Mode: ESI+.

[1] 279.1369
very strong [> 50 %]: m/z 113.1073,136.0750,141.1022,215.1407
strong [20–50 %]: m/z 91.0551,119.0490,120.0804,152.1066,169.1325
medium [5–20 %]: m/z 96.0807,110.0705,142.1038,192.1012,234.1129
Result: By mass alone: 141.1022 C7H13N2O+, 120.0804 C8H10N+, 113.1073 C6H13N2+, 96.0807 C6H10N+. tR 0.6 min.

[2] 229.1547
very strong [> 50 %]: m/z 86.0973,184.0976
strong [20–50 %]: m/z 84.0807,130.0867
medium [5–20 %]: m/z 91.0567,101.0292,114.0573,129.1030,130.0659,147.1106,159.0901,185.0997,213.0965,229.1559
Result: Fragment formulas: 184.0976 C9H14NO3+, 130.0867 C6H12NO2+, 130.0659 C9H8N+, 129.1030 C6H13N2O+, 86.0973 C5H12N+, 84.0807 C5H10N+. Best ion formula, uncertain: C11H21N2O3+. tR 0.6 min.

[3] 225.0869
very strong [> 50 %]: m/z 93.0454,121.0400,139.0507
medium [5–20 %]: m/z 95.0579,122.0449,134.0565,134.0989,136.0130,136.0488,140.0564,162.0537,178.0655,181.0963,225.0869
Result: Likely formula C10H12N2O4 ([M+H]+, ion C10H13N2O4+). A better scan would help confirm this. tR 0.4 min.
Chance of each structure for C10H12N2O4 [M+H]+: O=C(O)CCCOC(=O)C=Cc1c[nH]cn1 (in silico) (0.11); other (0.89)

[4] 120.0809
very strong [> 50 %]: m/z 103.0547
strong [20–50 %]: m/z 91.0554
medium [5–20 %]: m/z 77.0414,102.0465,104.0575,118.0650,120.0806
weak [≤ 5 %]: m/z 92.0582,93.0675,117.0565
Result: The ion is C8H10N+. A better scan would help confirm this. tR 0.4 min.

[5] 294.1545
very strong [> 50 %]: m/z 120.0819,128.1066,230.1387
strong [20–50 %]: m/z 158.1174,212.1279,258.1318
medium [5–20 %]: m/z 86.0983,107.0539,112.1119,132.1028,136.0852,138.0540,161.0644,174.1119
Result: Likely formula C12H23NO7 ([M+H]+, ion C12H24NO7+). A better scan would help confirm this. tR 0.4 min.

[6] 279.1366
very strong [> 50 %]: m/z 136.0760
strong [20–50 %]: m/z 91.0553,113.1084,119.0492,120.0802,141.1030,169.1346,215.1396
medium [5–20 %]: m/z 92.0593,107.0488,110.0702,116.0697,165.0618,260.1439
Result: By mass alone: 120.0802 C8H10N+, 107.0488 C7H7O+. tR 0.6 min.

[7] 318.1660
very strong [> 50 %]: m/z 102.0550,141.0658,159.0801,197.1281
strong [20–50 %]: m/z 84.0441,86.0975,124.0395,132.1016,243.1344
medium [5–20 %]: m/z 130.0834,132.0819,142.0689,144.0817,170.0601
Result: Fragments: 141.0658 C6H9N2O2+, 102.0550 C4H8NO2+. Likely formula C13H23N3O6 ([M+H]+, ion C13H24N3O6+). tR 0.7 min.
Chance of each structure for C13H23N3O6 [M+H]+: Gly-Glu-Leu, CC(C)CC(NC(=O)C(CCC(=O)O)NC(=O)CN)C(=O)O (0.15); Leu-Glu-Gly, CC(C)CC(N)C(=O)NC(CCC(=O)O)C(=O)NCC(=O)O (0.10); Glu-Gly-Ile, CCC(C)C(NC(=O)CNC(=O)C(N)CCC(=O)O)C(=O)O (0.07); Glu-Gly-Leu, CC(C)CC(NC(=O)CNC(=O)C(N)CCC(=O)O)C(=O)O (0.07); Gly-Glu-Ile, CCC(C)C(NC(=O)C(CCC(=O)O)NC(=O)CN)C(=O)O (0.06); other (0.55)

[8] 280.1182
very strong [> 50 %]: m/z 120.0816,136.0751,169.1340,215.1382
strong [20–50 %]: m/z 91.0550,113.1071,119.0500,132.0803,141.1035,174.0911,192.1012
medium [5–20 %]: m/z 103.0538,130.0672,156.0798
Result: Likely formula C14H17NO5 ([M+H]+, ion C14H18NO5+). A better scan would help confirm this. tR 0.5 min.

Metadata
Organism: Mus musculus
Mass spectrometer: impact
Material: caecum tissue
Method: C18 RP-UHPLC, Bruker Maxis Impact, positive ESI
Extract: methanol-water (1:1)
Health: healthy
Data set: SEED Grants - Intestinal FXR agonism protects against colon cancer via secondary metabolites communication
